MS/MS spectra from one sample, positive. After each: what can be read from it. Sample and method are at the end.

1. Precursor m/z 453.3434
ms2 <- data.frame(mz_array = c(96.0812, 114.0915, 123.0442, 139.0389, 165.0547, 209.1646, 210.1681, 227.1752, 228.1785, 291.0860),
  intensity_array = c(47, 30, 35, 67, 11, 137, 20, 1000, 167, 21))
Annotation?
Best ion formula, uncertain: C24H45N4O4+. It comes off at 54 s.
Peak formulas, by exact mass: m/z 227.1752 C12H23N2O2+ | m/z 209.1646 C12H21N2O+ | m/z 139.0389 C7H7O3+ | m/z 96.0812 C6H10N+

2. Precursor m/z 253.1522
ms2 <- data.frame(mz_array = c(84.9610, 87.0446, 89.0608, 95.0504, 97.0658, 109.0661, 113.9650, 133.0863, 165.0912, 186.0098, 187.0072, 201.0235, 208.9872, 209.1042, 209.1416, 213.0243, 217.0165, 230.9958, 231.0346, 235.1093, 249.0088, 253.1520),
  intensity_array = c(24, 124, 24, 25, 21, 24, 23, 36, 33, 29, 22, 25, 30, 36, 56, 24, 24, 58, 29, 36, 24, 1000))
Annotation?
The ion is C11H22N2NaO3+. Another ion of the same compound would help confirm this. It comes off at 43 s.

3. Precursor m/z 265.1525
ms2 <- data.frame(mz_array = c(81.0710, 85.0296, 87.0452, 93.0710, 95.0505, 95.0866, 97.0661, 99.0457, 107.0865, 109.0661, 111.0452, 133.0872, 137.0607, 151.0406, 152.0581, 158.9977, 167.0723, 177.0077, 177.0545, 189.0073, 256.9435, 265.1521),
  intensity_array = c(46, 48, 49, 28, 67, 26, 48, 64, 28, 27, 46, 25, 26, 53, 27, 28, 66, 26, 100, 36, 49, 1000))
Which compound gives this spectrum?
The ion is C12H22N2NaO3+. Another ion of the same compound would help confirm this. It comes off at 38 s.

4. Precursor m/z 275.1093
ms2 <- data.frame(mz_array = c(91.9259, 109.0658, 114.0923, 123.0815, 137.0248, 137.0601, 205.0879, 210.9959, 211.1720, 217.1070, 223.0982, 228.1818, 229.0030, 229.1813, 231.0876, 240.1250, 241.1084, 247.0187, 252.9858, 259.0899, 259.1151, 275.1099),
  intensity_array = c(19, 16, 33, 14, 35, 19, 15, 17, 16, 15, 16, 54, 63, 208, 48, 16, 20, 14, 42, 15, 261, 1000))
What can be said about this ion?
Best ion formula, uncertain: C10H20NaO7+. This scan alone may not settle the call. It comes off at 54 s.

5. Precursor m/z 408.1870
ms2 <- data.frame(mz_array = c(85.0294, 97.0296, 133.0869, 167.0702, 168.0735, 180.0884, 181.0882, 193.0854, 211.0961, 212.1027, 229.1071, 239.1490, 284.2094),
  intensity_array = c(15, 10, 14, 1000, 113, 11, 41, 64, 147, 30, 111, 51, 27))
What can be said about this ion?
Tentatively COc1cc(CC(O)CO)cc(OC)c1OC1OC(CO)C(O)C(O)C1O or a related isomer (C17H26O10, [M+NH4]+). It comes off at 44 s.
Peak formulas, by exact mass: m/z 239.1490 C10H23O6+ | m/z 229.1071 C11H17O5+ | m/z 211.0961 C11H15O4+ | m/z 193.0854 C11H13O3+ | m/z 167.0702 C9H11O3+
Possible structures for C17H26O10 [M+NH4]+ (probability): COc1cc(CC(O)CO)cc(OC)c1OC1OC(CO)C(O)C(O)C1O (0.53) | Todatriol glucoside, COc1cc(CC(O)COC2OC(CO)C(O)C(O)C2O)cc(O)c1OC (0.10) | COc1cc(CC(O)COC2OC(CO)C(O)C(O)C2O)cc(OC)c1O (0.06) | something else (0.31)

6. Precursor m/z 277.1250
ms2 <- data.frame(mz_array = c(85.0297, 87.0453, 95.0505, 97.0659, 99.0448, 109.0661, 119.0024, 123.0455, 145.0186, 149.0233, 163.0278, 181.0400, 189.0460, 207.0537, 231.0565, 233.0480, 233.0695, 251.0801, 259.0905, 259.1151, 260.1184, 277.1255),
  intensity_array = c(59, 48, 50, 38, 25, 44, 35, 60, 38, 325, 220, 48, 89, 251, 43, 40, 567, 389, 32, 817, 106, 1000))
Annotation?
Reads as calcium adduct ion (CaC10H25N2O2S+). It comes off at 37 s.

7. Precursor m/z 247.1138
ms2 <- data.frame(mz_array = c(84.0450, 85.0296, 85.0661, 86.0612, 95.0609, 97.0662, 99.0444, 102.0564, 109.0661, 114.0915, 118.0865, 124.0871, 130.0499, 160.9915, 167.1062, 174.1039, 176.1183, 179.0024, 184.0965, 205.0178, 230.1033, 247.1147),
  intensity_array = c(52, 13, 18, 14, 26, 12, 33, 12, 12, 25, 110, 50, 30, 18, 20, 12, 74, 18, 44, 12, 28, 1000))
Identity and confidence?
Unknown. It comes off at 33 s.

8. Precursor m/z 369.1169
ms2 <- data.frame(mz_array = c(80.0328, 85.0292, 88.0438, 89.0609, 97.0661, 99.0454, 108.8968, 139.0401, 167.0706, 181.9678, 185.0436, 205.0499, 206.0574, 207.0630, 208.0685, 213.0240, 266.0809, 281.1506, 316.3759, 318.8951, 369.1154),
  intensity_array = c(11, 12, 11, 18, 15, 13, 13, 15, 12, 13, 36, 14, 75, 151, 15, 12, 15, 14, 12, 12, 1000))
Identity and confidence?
Best ion formula, uncertain: C15H22NaO9+. It comes off at 42 s.
Peak formulas, by exact mass: m/z 369.1154 precursor | m/z 213.0240 C5H9O9+ | m/z 207.0630 C9H12NaO4+ | m/z 185.0436 C8H9O5+ | m/z 167.0706 C9H11O3+ | m/z 85.0292 C4H5O2+

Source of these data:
Source given for the study: environmental samples
Instrument: Q Exactive
Study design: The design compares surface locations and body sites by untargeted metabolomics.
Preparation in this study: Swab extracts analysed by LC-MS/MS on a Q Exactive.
Area: Driver
Material: car surface swab
Title: MS Human habitat Group 3
Repository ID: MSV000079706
